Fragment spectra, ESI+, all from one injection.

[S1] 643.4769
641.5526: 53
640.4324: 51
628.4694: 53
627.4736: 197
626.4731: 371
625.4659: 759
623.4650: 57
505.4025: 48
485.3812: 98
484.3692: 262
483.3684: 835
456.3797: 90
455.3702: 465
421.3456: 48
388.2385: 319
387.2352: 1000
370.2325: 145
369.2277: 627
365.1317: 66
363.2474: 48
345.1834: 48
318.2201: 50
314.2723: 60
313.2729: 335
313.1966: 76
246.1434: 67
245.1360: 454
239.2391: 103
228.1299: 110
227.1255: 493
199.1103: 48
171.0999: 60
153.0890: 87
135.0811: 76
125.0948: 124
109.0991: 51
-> Tentative composition C36H67O9+. RT = 500 s.
Annotated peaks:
- 109.0991 C8H13+
- 125.0948 C8H13O+
- 135.0811 C9H11O+
- 153.0890 C9H13O2+
- 171.0999 C9H15O3+
- 199.1103 C14H15O+
- 227.1255 C12H19O4+
- 245.1360 C12H21O5+
- 313.2729 C19H37O3+
- 369.2277 C20H33O6+
- 387.2352 C20H35O7+
- 421.3456 C23H49O6+
- 455.3702 C27H51O5+
- 483.3684 C28H51O6+
- 485.3812 C28H53O6+
- 505.4025 C28H57O7+
- 625.4659 C36H65O8+ (loss of H2O)

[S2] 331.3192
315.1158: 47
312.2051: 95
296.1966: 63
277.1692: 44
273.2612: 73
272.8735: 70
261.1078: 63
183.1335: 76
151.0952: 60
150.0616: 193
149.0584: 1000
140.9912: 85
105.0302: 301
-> Tentative composition C20H43O3+. A better scan would help confirm this. RT = 485 s

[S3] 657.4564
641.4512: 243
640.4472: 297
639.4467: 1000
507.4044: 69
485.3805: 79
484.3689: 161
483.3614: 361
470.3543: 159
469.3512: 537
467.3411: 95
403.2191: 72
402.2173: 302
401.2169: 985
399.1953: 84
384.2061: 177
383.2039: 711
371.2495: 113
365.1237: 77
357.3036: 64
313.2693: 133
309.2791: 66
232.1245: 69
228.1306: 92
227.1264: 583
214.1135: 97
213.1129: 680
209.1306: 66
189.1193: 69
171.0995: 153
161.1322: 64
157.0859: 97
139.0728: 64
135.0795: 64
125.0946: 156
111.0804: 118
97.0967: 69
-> Tentative composition C36H65O10+. RT = 487 s.
Annotated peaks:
- 111.0804 C7H11O+
- 125.0946 C8H13O+
- 135.0795 C9H11O+
- 139.0728 C8H11O2+
- 157.0859 C8H13O3+
- 161.1322 C12H17+
- 171.0995 C9H15O3+
- 209.1306 C16H17+
- 213.1129 C11H17O4+
- 227.1264 C12H19O4+
- 309.2791 C20H37O2+
- 313.2693 C19H37O3+
- 383.2039 C20H31O7+
- 399.1953 C20H31O8+
- 401.2169 C20H33O8+
- 469.3512 C27H49O6+
- 483.3614 C28H51O6+
- 485.3805 C28H53O6+
- 507.4044 C31H55O5+
- 639.4467 C36H63O9+ (loss of H2O)

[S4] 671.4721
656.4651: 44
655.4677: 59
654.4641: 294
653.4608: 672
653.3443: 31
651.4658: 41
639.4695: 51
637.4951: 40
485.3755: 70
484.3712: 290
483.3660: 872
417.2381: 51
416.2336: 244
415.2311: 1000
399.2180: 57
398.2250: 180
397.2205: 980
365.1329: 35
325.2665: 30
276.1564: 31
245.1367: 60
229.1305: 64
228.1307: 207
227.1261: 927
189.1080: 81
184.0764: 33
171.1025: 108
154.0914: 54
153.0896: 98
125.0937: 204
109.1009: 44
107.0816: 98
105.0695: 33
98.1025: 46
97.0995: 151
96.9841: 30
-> Tentative composition C37H67O10+. RT = 495 s.
Annotated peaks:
- 97.0995 C7H13+
- 109.1009 C8H13+
- 125.0937 C8H13O+
- 153.0896 C9H13O2+
- 171.1025 C9H15O3+
- 227.1261 C12H19O4+
- 245.1367 C12H21O5+
- 397.2205 C21H33O7+
- 399.2180 C17H35O10+
- 415.2311 C21H35O8+
- 483.3660 C28H51O6+
- 653.4608 C37H65O9+ (loss of H2O)

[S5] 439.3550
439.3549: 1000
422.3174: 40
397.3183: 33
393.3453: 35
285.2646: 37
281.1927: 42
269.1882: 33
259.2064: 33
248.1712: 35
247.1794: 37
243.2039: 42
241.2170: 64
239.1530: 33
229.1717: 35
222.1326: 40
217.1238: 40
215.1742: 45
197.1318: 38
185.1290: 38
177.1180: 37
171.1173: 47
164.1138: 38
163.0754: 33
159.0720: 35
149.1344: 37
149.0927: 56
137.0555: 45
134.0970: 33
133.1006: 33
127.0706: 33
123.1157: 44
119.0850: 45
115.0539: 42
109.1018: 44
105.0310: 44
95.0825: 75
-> Tentative composition C30H47O2+. A better scan would help confirm this. RT = 500 s

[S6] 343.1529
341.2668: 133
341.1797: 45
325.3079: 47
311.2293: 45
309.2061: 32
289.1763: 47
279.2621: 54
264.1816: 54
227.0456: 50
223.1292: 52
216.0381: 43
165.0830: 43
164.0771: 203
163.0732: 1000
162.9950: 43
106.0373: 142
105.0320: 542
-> [M+H]+ of C20H22O5; a weak lead is Di(propylene glycol) dibenzoate, CC(COCC(C)OC(=O)c1ccccc1)OC(=O)c1ccccc1 or something close to it. A better scan would help confirm this. RT = 494 s.
Annotated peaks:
- 105.0320 C7H5O+
- 163.0732 C10H11O2+
- 223.1292 C13H19O3+
Structure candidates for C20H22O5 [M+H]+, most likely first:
- Di(propylene glycol) dibenzoate, CC(COCC(C)OC(=O)c1ccccc1)OC(=O)c1ccccc1 (0.42)
- 3-(3-benzoyloxypropoxy)propyl benzoate, O=C(OCCCOCCCOC(=O)c1ccccc1)c1ccccc1 (0.11)
- 2-(2-benzoyloxypropoxy)propyl benzoate, CC(COC(=O)c1ccccc1)OCC(C)OC(=O)c1ccccc1 (0.08)
- something else (0.39)

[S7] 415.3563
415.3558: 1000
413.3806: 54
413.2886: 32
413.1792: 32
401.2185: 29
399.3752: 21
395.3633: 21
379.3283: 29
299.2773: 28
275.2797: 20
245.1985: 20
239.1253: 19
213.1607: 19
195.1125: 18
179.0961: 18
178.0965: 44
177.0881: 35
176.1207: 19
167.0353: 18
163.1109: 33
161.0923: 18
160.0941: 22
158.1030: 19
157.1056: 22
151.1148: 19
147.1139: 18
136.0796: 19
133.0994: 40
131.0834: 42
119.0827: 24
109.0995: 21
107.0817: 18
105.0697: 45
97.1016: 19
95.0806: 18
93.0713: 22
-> Tentative composition C28H47O2+. A better scan would help confirm this. RT = 503 s

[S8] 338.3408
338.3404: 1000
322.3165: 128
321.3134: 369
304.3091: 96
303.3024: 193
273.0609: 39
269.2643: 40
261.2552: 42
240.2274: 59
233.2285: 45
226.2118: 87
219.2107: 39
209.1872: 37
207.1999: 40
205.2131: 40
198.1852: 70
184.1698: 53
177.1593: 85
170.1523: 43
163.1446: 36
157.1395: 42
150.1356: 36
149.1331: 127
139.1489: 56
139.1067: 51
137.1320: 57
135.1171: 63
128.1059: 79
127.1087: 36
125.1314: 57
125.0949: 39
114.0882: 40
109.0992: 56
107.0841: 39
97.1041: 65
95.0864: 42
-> Probably FA 22:1 amide, C22H43NO, as [M+H]+. RT = 506 s.
Annotated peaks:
- 95.0864 C7H11+
- 107.0841 C8H11+
- 109.0992 C8H13+
- 125.0949 C8H13O+
- 125.1314 C9H17+
- 128.1059 C7H14NO+
- 135.1171 C10H15+
- 137.1320 C10H17+
- 139.1489 C10H19+
- 149.1331 C11H17+
- 170.1523 C10H20NO+
- 184.1698 C11H22NO+
- 198.1852 C12H24NO+
- 209.1872 C14H25O+
- 261.2552 C19H33+ (loss of C3H11NO)
- 303.3024 C22H39+ (loss of H2O + NH3)
- 321.3134 C22H41O+ (loss of NH3)
- 338.3404 precursor

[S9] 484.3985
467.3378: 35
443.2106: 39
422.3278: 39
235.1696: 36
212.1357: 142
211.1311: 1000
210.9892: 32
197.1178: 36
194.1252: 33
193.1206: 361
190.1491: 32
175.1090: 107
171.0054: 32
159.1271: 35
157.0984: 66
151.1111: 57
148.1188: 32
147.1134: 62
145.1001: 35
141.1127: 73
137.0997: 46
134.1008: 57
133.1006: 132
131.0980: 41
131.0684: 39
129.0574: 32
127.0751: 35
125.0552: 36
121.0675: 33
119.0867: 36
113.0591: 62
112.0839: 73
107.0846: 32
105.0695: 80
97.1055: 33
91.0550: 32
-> Tentative composition C28H54NO5+. RT = 506 s.
Annotated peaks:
- 105.0695 C8H9+
- 113.0591 C6H9O2+
- 133.1006 C10H13+
- 151.1111 C10H15O+
- 175.1090 C12H15O+
- 193.1206 C12H17O2+
- 211.1311 C12H19O3+

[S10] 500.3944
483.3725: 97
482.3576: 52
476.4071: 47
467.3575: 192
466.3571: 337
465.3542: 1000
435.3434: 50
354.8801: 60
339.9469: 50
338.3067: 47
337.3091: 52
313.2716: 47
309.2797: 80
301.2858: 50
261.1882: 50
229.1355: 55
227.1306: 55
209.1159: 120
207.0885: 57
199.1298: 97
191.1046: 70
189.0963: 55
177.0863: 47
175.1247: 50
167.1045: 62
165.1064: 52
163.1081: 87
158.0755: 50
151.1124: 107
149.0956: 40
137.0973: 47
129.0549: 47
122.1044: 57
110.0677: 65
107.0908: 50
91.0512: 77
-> Tentative composition C28H54NO6+. The call may need more than this one scan. RT = 490 s.
Annotated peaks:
- 129.0549 C6H9O3+
- 151.1124 C10H15O+
- 167.1045 C10H15O2+
- 191.1046 C12H15O2+
- 199.1298 C11H19O3+
- 209.1159 C12H17O3+
- 309.2797 C20H37O2+
- 313.2716 C19H37O3+
- 337.3091 C22H41O2+
- 338.3067 C21H40NO2+
- 435.3434 C27H47O4+ (loss of CH7NO2)
- 465.3542 C28H49O5+ (loss of H2O + NH3)

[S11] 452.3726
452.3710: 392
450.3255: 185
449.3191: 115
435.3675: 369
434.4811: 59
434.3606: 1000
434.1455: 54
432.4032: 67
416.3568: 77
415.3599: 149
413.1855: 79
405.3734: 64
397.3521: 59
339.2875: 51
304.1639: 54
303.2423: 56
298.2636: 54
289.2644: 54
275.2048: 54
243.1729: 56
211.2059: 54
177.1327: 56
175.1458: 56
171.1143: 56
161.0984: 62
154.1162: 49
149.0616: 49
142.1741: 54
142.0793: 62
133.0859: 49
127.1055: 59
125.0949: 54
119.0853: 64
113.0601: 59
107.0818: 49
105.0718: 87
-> Tentative composition C27H50NO4+. RT = 498 s.
Annotated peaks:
- 113.0601 C6H9O2+
- 119.0853 C9H11+
- 125.0949 C8H13O+
- 171.1143 C13H15+
- 175.1458 C13H19+
- 211.2059 C14H27O+
- 243.1729 C17H23O+
- 339.2875 C21H39O3+
- 434.3606 C27H48NO3+ (loss of H2O)
- 452.3710 precursor

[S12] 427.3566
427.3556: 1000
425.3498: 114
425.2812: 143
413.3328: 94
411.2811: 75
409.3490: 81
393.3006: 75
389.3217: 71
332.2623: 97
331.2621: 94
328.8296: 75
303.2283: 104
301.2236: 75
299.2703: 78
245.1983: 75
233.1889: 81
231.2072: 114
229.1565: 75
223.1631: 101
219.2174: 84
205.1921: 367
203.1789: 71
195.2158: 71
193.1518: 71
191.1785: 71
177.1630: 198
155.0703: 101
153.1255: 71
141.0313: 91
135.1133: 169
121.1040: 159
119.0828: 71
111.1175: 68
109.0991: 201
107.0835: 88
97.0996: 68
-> Tentative composition C29H47O2+. RT = 482 s

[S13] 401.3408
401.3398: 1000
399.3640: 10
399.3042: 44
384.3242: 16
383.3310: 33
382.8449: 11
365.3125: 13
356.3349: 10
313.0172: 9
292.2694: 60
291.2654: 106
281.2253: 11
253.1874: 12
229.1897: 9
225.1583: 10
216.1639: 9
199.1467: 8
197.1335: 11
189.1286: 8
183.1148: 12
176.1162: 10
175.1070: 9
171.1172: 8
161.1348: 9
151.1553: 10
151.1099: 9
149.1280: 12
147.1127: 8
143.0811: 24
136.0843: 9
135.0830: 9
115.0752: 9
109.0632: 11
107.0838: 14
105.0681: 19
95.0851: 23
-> Tentative composition C27H45O2+. RT = 489 s.
Annotated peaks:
- 95.0851 C7H11+
- 105.0681 C8H9+
- 107.0838 C8H11+
- 109.0632 C7H9O+
- 115.0752 C6H11O2+
- 151.1099 C10H15O+
- 171.1172 C13H15+
- 183.1148 C14H15+
- 197.1335 C15H17+
- 199.1467 C15H19+
- 291.2654 C20H35O+
- 383.3310 C27H43O+ (loss of H2O)
- 401.3398 precursor
Structure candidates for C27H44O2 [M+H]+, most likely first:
- alfacalcidol, C=C1C(=CC=C2CCCC3(C)C2CCC3C(C)CCCC(C)C)CC(O)CC1O (0.30)
- cholesta-5,7-dien-3beta,25-diol, CC(CCCC(C)(C)O)C1CCC2C3=CC=C4CC(O)CCC4(C)C3CCC21C (0.05)
- 7-Oxocholesterol, CC(C)CCCC(C)C1CCC2C3C(=O)C=C4CC(O)CCC4(C)C3CCC12C (0.03)
- something else (0.62)

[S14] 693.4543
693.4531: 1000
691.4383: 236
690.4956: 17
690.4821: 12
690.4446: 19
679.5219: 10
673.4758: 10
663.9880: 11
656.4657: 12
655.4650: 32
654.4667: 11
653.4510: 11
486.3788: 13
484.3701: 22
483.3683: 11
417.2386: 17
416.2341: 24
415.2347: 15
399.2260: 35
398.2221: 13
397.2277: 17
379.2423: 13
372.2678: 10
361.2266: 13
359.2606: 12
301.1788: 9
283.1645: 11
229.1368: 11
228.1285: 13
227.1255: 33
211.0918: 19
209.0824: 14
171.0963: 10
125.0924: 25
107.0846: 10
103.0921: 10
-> Composition C37H66NaO10+; not identified further. This ion alone may not settle the call. RT = 494 s

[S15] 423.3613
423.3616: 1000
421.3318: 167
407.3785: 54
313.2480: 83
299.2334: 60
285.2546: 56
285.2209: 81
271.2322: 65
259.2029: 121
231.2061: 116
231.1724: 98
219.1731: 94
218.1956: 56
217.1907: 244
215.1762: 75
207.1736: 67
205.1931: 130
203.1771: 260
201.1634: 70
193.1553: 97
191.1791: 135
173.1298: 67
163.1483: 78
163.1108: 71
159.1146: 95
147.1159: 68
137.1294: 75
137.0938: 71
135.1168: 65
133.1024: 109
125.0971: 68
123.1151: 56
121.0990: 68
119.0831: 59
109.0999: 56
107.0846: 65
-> Likely formula C30H46O ([M+H]+, ion C30H47O+). A better scan would help confirm this. RT = 503 s.
Annotated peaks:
- 107.0846 C8H11+
- 109.0999 C8H13+
- 119.0831 C9H11+
- 121.0990 C9H13+
- 123.1151 C9H15+
- 125.0971 C8H13O+
- 135.1168 C10H15+
- 137.0938 C9H13O+
- 147.1159 C11H15+
- 159.1146 C12H15+
- 163.1108 C11H15O+
- 163.1483 C12H19+
- 173.1298 C13H17+
- 191.1791 C14H23+
- 193.1553 C13H21O+
- 201.1634 C15H21+
- 203.1771 C15H23+
- 205.1931 C15H25+
- 207.1736 C14H23O+
- 215.1762 C16H23+
- 219.1731 C15H23O+
- 231.1724 C16H23O+
- 259.2029 C18H27O+
- 285.2209 C20H29O+
- 285.2546 C21H33+
- 299.2334 C21H31O+
- 313.2480 C22H33O+
- 423.3616 precursor

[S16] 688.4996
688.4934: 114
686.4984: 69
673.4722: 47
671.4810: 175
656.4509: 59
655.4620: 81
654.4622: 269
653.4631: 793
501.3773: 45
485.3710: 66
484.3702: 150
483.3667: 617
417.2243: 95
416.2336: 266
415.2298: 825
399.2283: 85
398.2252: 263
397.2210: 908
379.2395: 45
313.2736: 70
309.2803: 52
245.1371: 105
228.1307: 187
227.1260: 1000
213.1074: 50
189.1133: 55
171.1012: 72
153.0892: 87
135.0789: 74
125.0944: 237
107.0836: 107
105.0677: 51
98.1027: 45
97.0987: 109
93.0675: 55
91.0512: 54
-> Tentative composition C37H70NO10+. RT = 496 s.
Annotated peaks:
- 93.0675 C7H9+
- 105.0677 C8H9+
- 107.0836 C8H11+
- 125.0944 C8H13O+
- 135.0789 C9H11O+
- 153.0892 C9H13O2+
- 171.1012 C9H15O3+
- 227.1260 C12H19O4+
- 245.1371 C12H21O5+
- 309.2803 C20H37O2+
- 313.2736 C19H37O3+
- 415.2298 C21H35O8+
- 483.3667 C28H51O6+
- 501.3773 C28H53O7+
- 653.4631 C37H65O9+ (loss of H2O + NH3)
- 688.4934 precursor

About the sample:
Organism: Homo sapiens
Acquired on: maXis
Material: skin swab
Project: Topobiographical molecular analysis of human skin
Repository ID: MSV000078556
